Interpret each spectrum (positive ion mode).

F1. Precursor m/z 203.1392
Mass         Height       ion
61.040       409
72.081       363          C4H10N+
84.045       409          C4H6NO+
84.081       554          C5H10N+
86.097       537          C5H12N+
110.072      323
114.128      361          C7H16N+ (C2H3NO3 lost)
120.081      604          C8H10N+ (CH9NO3 lost)
126.055      756          C6H8NO2+ (C3H11NO lost)
136.062      647
138.055      377
142.123      649          C8H16NO+ (CH3NO2 lost)
176.107      1000
203.139      815          C9H19N2O3+ (precursor)
Annotation: Ion C9H19N2O3+, likely [M+H]+ of C9H18N2O3; structure open. A better scan would help confirm this. (p = 0.73). Eluted at 2.1 min.

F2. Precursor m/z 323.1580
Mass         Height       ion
70.065       102          C4H8N+
72.081       137          C4H10N+
84.081       50           C5H10N+
86.097       175          C5H12N+
120.081      132          C8H10N+
124.076      1000         C7H10NO+
125.079      89
129.102      153          C6H13N2O+
136.076      35
166.087      52           C9H12NO2+
177.103      46           C10H13N2O+
181.097      56           C9H13N2O2+
269.190      36
305.211      33
Annotation: Best ion formula, uncertain: C16H23N2O5+. (p = 0.70). Eluted at 2.2 min.

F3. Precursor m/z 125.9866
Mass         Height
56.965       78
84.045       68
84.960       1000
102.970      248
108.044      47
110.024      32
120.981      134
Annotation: Likely calcium adduct ion: CaC3H4NO2+. (p = 0.65). Eluted at 2.2 min.

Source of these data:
Organism or sample type: Mus musculus
Acquired on: Q-Exactive
Preparation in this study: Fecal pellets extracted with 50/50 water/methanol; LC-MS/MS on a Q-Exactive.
This injection: medium: high-fat diet; genotype: LDLR knockout; latitude and longitude as deposited: 32.84 N, 117.26 W; setting: On counter; time: collection 9; extract: 50/50 water/methanol; material: feces; treatment: room air control; cage: 4; dose: 8 weeks
Title: Mouse Fecal Metabolites
Keywords: Mouse, Fecal, Feces
